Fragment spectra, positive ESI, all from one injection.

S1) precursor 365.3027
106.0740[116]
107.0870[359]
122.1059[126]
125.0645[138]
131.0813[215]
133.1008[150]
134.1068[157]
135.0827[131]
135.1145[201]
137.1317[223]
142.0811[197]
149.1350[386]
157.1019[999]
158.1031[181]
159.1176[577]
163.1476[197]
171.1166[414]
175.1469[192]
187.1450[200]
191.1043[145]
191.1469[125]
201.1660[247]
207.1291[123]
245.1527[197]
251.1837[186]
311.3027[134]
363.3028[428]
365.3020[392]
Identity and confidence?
By mass alone: 159.1176 C12H15+, 157.1019 C12H13+, 107.0870 C8H11+. Observed at 7.8 min.

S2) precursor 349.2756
95.0767[100]
96.0931[66]
107.0857[84] [C8H11+]
109.0660[170] [C7H9O+]
109.1026[159] [C8H13+]
111.0834[80]
121.1044[88]
123.0795[93] [C8H11O+]
124.0849[70]
135.0737[105]
147.1159[101] [C11H15+]
149.0844[85]
149.1363[78]
166.0771[46]
167.1394[47]
173.1146[85]
179.1422[999] [C12H19O+]
185.1310[68]
205.1495[80]
239.1750[70]
265.2025[80]
293.2090[227] [C18H29O3+ (C4H8 lost)]
294.2169[123]
306.1126[58]
313.2452[50]
321.2580[54]
331.2607[85] [C22H35O2+ (H2O lost)]
349.2760[201] [precursor]
Identity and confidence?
Best ion formula, uncertain: C22H37O3+. Observed at 7.9 min.

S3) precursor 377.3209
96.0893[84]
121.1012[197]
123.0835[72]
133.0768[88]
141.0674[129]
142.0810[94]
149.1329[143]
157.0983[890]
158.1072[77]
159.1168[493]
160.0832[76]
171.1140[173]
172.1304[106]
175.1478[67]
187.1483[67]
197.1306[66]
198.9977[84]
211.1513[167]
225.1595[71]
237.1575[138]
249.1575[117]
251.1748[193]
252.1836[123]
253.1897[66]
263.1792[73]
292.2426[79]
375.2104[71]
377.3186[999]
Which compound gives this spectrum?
Ion formula C28H41+; adduct and structure open. This scan alone may not settle the call. Some main peaks are unassigned, so the spectrum may be mixed. Observed at 8.1 min.

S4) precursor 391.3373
97.1016[71] [C7H13+]
98.9850[88]
109.1033[99]
129.0677[107]
137.1355[100]
149.0247[168]
151.1465[107]
157.1023[999] [C12H13+]
158.1030[116]
159.1164[426] [C12H15+]
173.1351[71]
181.1072[99]
183.1125[87]
184.0816[72]
185.1258[94]
197.1345[78]
197.1684[97]
199.1587[81]
209.1364[77]
211.1522[188]
225.1677[86]
225.1947[75]
237.1625[73] [C18H21+]
253.1980[144]
268.1823[78]
299.0692[90]
345.1465[71]
391.3329[385] [precursor]
Best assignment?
Best ion formula, uncertain: C29H43+. Another ion of the same compound would help confirm this. Observed at 8.1 min.

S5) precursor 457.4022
105.0703[89] [C8H9+]
123.1204[88]
131.0850[110] [C10H11+]
133.1019[143] [C10H13+]
139.1181[91]
145.1065[207]
147.1101[81]
161.1310[182]
173.1328[131] [C13H17+]
183.1145[109]
187.1518[190]
199.1538[146]
201.1651[158] [C15H21+]
239.1768[97]
251.1784[90] [C19H23+]
257.2285[80] [C19H29+]
267.2074[267]
285.2208[173] [C20H29O+]
286.2249[120]
299.2739[167] [C22H35+]
309.2638[124]
313.2902[104] [C23H37+]
325.2904[176] [C24H37+]
399.3726[91]
407.3676[359] [C30H47+ (CH6O2 lost)]
408.3749[148]
425.3760[999] [C30H49O+ (CH4O lost)]
426.3806[195]
What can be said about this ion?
Best ion formula, uncertain: C31H53O2+. Observed at 8.3 min.
Structure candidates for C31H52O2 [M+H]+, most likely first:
Cornusalterin A, COC(C)(C)C=CCC(C)C1CCC2(C)C3=CCC4C(C)(C)C(O)CCC4(C)C3CCC12C (4%)
COC1CC2C(C)(CCC3C2(C)CCC2(C)C4CC(C)(C)CCC4(C)CCC32C)C(C)C1=O (3%)
C=C1C(O)CCC2(C)C1CC(OC)C1=C3CCC(C(C)CCC(CC)C(C)C)C3(C)CCC12 (3%)
none of these (90%)

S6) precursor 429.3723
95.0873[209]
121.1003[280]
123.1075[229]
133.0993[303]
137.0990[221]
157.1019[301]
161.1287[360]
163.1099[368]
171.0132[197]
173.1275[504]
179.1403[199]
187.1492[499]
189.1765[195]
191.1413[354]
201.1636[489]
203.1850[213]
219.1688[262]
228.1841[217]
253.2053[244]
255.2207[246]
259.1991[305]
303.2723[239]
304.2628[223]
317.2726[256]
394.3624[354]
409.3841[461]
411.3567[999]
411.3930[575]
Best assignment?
Best ion formula, uncertain: C29H49O2+. Some main peaks are unassigned, so the spectrum may be mixed. Observed at 8.3 min.

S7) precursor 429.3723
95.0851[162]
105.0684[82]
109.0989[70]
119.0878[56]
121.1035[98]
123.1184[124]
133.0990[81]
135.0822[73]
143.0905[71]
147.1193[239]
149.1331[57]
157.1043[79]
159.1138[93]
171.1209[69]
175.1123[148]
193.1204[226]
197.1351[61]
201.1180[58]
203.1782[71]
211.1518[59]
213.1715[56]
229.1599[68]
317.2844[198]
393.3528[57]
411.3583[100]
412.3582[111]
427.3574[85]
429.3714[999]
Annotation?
Ion formula C29H49O2+; adduct and structure open. Observed at 8.4 min.

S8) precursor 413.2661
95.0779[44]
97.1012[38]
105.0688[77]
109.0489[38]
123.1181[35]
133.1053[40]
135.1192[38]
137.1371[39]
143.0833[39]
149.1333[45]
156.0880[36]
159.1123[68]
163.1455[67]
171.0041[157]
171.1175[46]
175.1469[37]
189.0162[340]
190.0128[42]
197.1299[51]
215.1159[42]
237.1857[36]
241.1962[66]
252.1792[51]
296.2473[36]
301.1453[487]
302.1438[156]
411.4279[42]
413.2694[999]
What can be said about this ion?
Ion formula C24H38NaO4+; adduct and structure open. Observed at 8.4 min.

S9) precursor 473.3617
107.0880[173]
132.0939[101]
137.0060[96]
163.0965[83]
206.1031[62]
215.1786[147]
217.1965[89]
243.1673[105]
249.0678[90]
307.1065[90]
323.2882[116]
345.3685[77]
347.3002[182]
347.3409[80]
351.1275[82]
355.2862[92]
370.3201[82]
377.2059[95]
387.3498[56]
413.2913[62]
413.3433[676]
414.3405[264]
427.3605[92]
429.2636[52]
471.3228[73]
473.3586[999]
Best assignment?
Best ion formula, uncertain: C30H49O4+. Observed at 8.6 min.

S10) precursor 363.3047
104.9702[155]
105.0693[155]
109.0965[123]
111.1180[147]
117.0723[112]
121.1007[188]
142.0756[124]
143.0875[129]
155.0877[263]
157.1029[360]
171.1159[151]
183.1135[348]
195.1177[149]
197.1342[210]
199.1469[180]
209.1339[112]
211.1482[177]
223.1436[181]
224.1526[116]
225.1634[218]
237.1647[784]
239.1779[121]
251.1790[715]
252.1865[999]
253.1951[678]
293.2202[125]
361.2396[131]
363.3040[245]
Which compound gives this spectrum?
Formula candidates: C27H39+ 0.75. Under C27H39+: fragments: 253.1951 C19H25+, 251.1790 C19H23+, 239.1779 C18H23+, 237.1647 C18H21+, 225.1634 C17H21+, 211.1482 C16H19+, 209.1339 C16H17+, 199.1469 C15H19+, 197.1342 C15H17+, 195.1177 C15H15+, 171.1159 C13H15+, 121.1007 C9H13+, 111.1180 C8H15+, 105.0693 C8H9+. Observed at 8.7 min.

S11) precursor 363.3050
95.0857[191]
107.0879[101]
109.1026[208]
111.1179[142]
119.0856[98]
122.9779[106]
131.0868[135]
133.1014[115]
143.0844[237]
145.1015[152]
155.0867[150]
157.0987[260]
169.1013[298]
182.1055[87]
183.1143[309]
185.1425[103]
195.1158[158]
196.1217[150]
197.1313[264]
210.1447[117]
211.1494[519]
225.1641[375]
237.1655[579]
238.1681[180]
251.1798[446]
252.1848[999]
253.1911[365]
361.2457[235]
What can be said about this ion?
By mass alone: 169.1013 C13H13+, 155.0867 C12H11+, 145.1015 C11H13+, 133.1014 C10H13+, 131.0868 C10H11+, 119.0856 C9H11+, 111.1179 C8H15+, 109.1026 C8H13+, 95.0857 C7H11+. Observed at 8.7 min.

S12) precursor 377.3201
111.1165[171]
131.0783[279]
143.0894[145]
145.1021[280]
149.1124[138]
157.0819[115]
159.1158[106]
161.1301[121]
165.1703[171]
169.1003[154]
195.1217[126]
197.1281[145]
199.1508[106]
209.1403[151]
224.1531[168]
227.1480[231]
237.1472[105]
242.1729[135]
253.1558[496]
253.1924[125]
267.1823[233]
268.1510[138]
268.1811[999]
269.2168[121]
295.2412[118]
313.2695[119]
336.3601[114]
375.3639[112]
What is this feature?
By mass alone: 145.1021 C11H13+, 111.1165 C8H15+. Observed at 8.7 min.

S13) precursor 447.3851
109.1023[49] [C8H13+]
123.0807[83] [C8H11O+]
139.0770[98]
179.1438[999] [C12H19O+]
180.1451[155]
181.1542[40]
193.1550[62]
201.1568[44]
341.0243[56]
415.3619[56]
447.3853[336] [precursor]
Annotation?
Best ion formula, uncertain: C29H51O3+. Observed at 8.8 min.

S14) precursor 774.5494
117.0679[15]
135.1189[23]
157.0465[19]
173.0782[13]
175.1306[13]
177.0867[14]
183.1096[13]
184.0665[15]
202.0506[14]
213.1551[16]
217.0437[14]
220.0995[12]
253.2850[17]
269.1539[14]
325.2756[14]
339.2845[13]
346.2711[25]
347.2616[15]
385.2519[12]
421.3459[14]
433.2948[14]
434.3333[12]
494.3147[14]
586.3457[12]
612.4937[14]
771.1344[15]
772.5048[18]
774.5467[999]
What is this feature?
Ion formula C43H77NNaO9+; adduct and structure open. Another ion of the same compound would help confirm this. Observed at 8.9 min.

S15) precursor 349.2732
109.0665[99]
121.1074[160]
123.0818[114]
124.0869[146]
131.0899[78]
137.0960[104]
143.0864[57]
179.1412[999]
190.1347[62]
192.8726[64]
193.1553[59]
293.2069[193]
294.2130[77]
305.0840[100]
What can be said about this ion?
Ion formula C22H37O3+; adduct and structure open. This scan alone may not settle the call. Some main peaks are unassigned, so the spectrum may be mixed. Observed at 8.9 min.

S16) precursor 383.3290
95.0886[72]
96.0900[72]
105.0717[83]
109.1004[159] [C8H13+]
121.0646[999] [C8H9O+]
122.0670[222]
123.0689[66]
135.0784[72]
137.1313[99] [C10H17+]
138.1401[75]
139.0895[67]
147.0809[395] [C10H11O+]
148.0843[194]
149.1342[83]
161.0972[203] [C11H13O+]
173.1191[79]
174.0932[63]
175.1160[122]
177.1253[119]
177.1717[63]
179.1747[61]
185.1347[78]
187.1097[79]
214.1247[57]
229.1586[59] [C16H21O+]
269.1891[58] [C19H25O+]
314.1372[60]
364.3096[118]
Best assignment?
Best ion formula, uncertain: C27H43O+. This scan alone may not settle the call. Observed at 9.0 min.

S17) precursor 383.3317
95.0866[67] [C7H11+]
106.0718[72]
109.0641[65] [C7H9O+]
109.0931[45]
111.1178[136] [C8H15+]
121.0639[999] [C8H9O+]
122.0724[85]
123.1168[55] [C9H15+]
135.0839[101]
135.1135[43]
145.0912[49]
147.0793[101] [C10H11O+]
148.0892[64]
157.1018[82] [C12H13+]
160.0797[42]
161.0960[145] [C11H13O+]
162.1061[61]
164.1388[69]
173.0964[97] [C12H13O+]
175.1135[44]
187.1052[54]
261.2556[42]
285.2566[78] [C21H33+ (C6H10O lost)]
288.2733[60]
321.3129[42]
381.2263[55]
381.3140[83]
383.3322[85] [precursor]
What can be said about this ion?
Best ion formula, uncertain: C27H43O+. This scan alone may not settle the call. Observed at 9.0 min.

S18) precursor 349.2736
123.0794[98] [C8H11O+]
156.1734[91]
161.9735[98]
178.8750[113]
179.1427[999] [C12H19O+]
180.1452[83]
193.1619[41]
202.0346[63]
233.1911[113] [C16H25O+]
275.1982[93]
293.2065[122]
294.2142[121]
347.1692[86]
349.2685[213]
Annotation?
Likely formula C22H36O3 ([M+H]+, ion C22H37O3+). This scan alone may not settle the call. Observed at 9.1 min.
Structure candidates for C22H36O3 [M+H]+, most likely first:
12,15-Epoxy-13,14-dimethyleicosa-10,12,14-trienoic acid, CCCCCc1oc(C=CCCCCCCCCC(=O)O)c(C)c1C (19%)
none of these (81%)

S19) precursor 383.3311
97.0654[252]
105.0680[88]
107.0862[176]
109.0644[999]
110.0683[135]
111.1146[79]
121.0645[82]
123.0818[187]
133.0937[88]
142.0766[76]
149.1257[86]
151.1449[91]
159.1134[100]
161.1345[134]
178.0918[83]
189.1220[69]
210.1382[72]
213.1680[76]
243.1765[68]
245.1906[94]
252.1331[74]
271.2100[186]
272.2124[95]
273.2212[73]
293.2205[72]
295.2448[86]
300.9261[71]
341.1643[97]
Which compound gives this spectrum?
Formula candidates: C27H43O+ 0.74. Under C27H43O+: main product ions: 295.2448 C22H31+, 273.2212 C19H29O+, 245.1906 C17H25O+, 243.1765 C17H23O+, 123.0818 C8H11O+, 121.0645 C8H9O+, 109.0644 C7H9O+, 107.0862 C8H11+, 97.0654 C6H9O+. Observed at 9.1 min.

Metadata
Organism or sample type: Oculina patagonica
Acquired on: maXis
This injection: treatment: uninfected control; method: C18 reversed phase, ESI positive, maXis Q-TOF; material: coral tissue; setting: 20 °C
Project: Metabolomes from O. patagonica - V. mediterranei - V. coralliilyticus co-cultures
Tags: Coral, vibrio, Coral bleaching
